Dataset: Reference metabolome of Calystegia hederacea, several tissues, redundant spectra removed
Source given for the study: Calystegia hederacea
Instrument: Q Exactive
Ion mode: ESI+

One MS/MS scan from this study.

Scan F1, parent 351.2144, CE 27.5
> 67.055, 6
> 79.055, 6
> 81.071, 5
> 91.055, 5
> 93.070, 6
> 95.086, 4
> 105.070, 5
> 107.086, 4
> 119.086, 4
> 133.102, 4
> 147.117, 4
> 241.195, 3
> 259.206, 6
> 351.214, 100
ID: Ion formula probably C18H32NaO5+. The call may need more than this one scan. Confidence 0.54.
Assigned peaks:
- 351.214 precursor
- 259.206 C18H27O+ (H5NaO4 lost)
- 147.117 C11H15+
- 133.102 C10H13+
- 119.086 C9H11+
- 107.086 C8H11+
- 105.070 C8H9+
- 95.086 C7H11+
- 93.070 C7H9+
- 91.055 C7H7+
- 81.071 C6H9+
- 79.055 C6H7+
- 67.055 C5H7+
